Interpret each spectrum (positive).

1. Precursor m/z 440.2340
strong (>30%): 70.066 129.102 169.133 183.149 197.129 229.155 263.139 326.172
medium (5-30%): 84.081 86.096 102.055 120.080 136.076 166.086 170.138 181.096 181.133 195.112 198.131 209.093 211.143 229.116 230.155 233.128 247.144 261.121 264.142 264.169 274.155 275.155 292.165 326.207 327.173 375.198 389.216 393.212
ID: By mass alone: 169.133 C9H17N2O+, 136.076 C8H10NO+, 102.055 C4H8NO2+, 86.096 C5H12N+, 84.081 C5H10N+. Often a marker: 136.076 (tyrosine immonium), 84.081 (lysine or pipecolate immonium); isomers are possible. RT = 3.8 min

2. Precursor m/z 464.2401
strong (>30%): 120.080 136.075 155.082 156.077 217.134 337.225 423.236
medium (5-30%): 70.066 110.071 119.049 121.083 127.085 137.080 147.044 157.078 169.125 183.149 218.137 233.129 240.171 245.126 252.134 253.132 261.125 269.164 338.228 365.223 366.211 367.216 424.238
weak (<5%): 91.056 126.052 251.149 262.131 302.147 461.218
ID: By mass alone: 155.082 C7H11N2O2+, 136.075 C8H10NO+, 110.071 C5H8N3+, 70.066 C4H8N+. Often a marker: 136.075 (tyrosine immonium), 110.071 (histidine immonium); isomers are possible. RT = 3.9 min

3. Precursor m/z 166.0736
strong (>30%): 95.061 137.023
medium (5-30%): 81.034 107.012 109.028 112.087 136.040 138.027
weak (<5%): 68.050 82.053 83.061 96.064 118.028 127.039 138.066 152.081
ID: By mass alone: 109.028 C6H5O2+, 95.061 C5H7N2+. RT = 3.7 min

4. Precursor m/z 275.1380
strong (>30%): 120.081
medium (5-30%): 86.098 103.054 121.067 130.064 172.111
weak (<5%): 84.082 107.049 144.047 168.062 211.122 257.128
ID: Ranked ion formulas (unconfirmed): C15H19N2O3+ (53% of fragment height). Top candidate: [M+H]+ of C15H18N2O3. If C15H19N2O3+: peaks explained: 257.128 C15H17N2O2+, 172.111 C12H14N+, 120.081 C8H10N+, 103.054 C8H7+. RT = 3.5 min

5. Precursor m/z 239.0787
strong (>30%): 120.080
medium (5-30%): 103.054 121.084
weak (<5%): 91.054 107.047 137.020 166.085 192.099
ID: By mass alone: 120.080 C8H10N+, 103.054 C8H7+. Often a marker: 120.080 (phenylalanine immonium); isomers are possible. RT = 3.6 min

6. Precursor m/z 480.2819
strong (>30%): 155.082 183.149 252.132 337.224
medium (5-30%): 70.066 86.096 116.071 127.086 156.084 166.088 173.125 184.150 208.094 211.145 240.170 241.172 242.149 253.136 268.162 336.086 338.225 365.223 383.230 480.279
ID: Tentatively CCC(C)C(NC(=O)C1CCCN1C(=O)CNC(=O)C1CCCN1)C(=O)N1CCCC1C(=O)O or a related isomer (C23H37N5O6, [M+H]+). Class: Polypeptides. RT = 3.5 min.
Ranked candidates for C23H37N5O6 [M+H]+: 0.56 CCC(C)C(NC(=O)C1CCCN1C(=O)CNC(=O)C1CCCN1)C(=O)N1CCCC1C(=O)O; 0.03 CC(C)CC(NC(=O)C1CCCN1C(=O)CNC(=O)C1CCCN1)C(=O)N1CCCC1C(=O)O (in silico); 0.41 other
Peak assignments: m/z 480.279 C23H38N5O6+ (precursor); m/z 337.224 C17H29N4O3+; m/z 268.162 C8H22N5O5+; m/z 242.149 C11H20N3O3+; m/z 240.170 C12H22N3O2+; m/z 183.149 C10H19N2O+; m/z 155.082 C7H11N2O2+; m/z 127.086 C6H11N2O+; m/z 116.071 C5H10NO2+; m/z 86.096 C5H12N+

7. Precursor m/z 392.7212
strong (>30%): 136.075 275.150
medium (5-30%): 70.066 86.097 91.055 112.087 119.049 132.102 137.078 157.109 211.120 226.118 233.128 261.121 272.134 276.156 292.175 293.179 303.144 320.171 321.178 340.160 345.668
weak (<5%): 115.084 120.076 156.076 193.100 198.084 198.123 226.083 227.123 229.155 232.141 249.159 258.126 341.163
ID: By mass alone: 132.102 C6H14NO2+, 112.087 C5H10N3+, 86.097 C5H12N+. Often a marker: 86.097 (leucine or isoleucine immonium); isomers are possible. RT = 3.8 min

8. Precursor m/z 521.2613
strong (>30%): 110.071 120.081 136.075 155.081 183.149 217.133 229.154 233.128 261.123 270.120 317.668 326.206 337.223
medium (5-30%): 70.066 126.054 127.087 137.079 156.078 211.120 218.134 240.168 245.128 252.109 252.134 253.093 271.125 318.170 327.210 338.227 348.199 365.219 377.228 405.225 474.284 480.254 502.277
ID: By mass alone: 136.075 C8H10NO+, 127.087 C6H11N2O+, 120.081 C8H10N+, 110.071 C5H8N3+, 70.066 C4H8N+. Often a marker: 136.075 (tyrosine immonium), 120.081 (phenylalanine immonium), 110.071 (histidine immonium); isomers are possible. RT = 3.8 min

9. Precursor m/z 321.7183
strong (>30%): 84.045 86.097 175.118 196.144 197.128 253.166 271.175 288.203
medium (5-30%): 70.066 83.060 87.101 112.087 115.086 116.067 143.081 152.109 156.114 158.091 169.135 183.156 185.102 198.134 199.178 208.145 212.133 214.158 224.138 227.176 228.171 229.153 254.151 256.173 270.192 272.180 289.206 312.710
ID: By mass alone: 115.086 C5H11N2O+, 112.087 C5H10N3+, 86.097 C5H12N+, 83.060 C4H7N2+. Often a marker: 86.097 (leucine or isoleucine immonium); isomers are possible. RT = 3.9 min

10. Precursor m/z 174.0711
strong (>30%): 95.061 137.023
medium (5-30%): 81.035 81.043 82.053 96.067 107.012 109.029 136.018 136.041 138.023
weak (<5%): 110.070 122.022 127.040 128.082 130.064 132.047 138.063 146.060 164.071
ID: By mass alone: 95.061 C5H7N2+. RT = 3.6 min

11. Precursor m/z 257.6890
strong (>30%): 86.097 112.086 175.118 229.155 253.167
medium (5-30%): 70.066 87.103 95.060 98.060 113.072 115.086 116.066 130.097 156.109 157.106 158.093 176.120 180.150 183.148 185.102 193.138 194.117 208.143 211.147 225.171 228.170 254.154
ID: No annotation. RT = 3.7 min

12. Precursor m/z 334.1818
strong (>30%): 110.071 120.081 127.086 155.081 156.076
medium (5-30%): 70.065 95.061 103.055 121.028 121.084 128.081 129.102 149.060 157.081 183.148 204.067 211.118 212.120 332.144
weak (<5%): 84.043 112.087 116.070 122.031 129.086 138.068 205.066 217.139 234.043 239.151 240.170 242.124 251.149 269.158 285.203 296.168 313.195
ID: By mass alone: 128.081 C5H10N3O+, 120.081 C8H10N+, 110.071 C5H8N3+, 95.061 C5H7N2+, 70.065 C4H8N+. Often a marker: 120.081 (phenylalanine immonium), 110.071 (histidine immonium); isomers are possible. RT = 3.5 min

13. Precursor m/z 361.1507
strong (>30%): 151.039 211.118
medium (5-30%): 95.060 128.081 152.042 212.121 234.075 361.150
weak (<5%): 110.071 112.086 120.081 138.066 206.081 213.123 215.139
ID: Likely formula C17H20N4O5 ([M+H]+, ion C17H21N4O5+). RT = 3.5 min.
Peak assignments: m/z 361.150 C17H21N4O5+ (precursor); m/z 234.075 C12H12NO4+; m/z 211.118 C9H15N4O2+; m/z 151.039 C8H7O3+; m/z 128.081 C5H10N3O+; m/z 112.086 C5H10N3+; m/z 95.060 C5H7N2+

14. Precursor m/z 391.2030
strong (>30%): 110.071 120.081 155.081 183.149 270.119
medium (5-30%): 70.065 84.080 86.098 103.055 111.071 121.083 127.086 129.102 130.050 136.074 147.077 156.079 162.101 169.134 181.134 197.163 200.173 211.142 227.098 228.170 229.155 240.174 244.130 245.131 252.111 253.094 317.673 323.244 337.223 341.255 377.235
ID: By mass alone: 169.134 C9H17N2O+, 155.081 C7H11N2O2+, 147.077 C5H11N2O3+, 130.050 C5H8NO3+, 129.102 C6H13N2O+, 127.086 C6H11N2O+, 120.081 C8H10N+, 110.071 C5H8N3+, 103.055 C8H7+, 84.080 C5H10N+, 70.065 C4H8N+. Often a marker: 120.081 (phenylalanine immonium), 110.071 (histidine immonium), 70.065 (proline immonium); isomers are possible. RT = 3.4 min

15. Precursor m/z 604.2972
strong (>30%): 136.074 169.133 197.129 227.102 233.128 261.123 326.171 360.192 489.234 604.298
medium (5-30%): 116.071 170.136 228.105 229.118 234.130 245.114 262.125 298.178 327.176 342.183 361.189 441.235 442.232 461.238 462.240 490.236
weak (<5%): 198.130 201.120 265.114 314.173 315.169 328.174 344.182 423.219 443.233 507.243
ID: Likely beta-casochemotide-1, CC(C)C(NC(=O)C1CCCN1C(=O)C(N)Cc1ccc(O)cc1)C(=O)NC(CCC(=O)O)C(=O)N1CCCC1C(=O)O or a close isomer (C29H41N5O9, [M+H]+). Class: Polypeptides. RT = 3.3 min.
Ranked candidates for C29H41N5O9 [M+H]+: 0.74 beta-casochemotide-1, CC(C)C(NC(=O)C1CCCN1C(=O)C(N)Cc1ccc(O)cc1)C(=O)NC(CCC(=O)O)C(=O)N1CCCC1C(=O)O; 0.26 other
Peak assignments: m/z 604.298 C29H42N5O9+ (precursor); m/z 489.234 C24H33N4O7+; m/z 461.238 C23H33N4O6+; m/z 442.232 C24H32N3O5+; m/z 441.235 C20H33N4O7+; m/z 423.219 C27H27N4O+; m/z 360.192 C19H26N3O4+; m/z 326.171 C15H24N3O5+; m/z 265.114 C8H17N4O6+; m/z 261.123 C14H17N2O3+; m/z 233.128 C13H17N2O2+; m/z 229.118 C10H17N2O4+; m/z 227.102 C10H15N2O4+; m/z 197.129 C10H17N2O2+; m/z 169.133 C9H17N2O+; m/z 136.074 C6H8N4+•; m/z 116.071 C5H10NO2+

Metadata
Source given for the study: food fermentation metagenome
Instrument: maXis
Preparation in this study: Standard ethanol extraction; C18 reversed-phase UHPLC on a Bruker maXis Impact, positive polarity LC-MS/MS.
Study design: Untargeted metabolomics of a wide range of commercial cheeses from the Global FoodOmics project, extracted with ethanol. The design compares cheese types and styles, with blanks and standards as controls.
This injection: food category: Cheese_cow_semi_hard_or_soft; material: stilton cheese; method: C18 RP-UHPLC, positive, maXis Impact; extract: ethanol
Study: GFOP - Food - Plate7 cheese
Keywords: Global FoodOmics Food cheese untargeted
MassIVE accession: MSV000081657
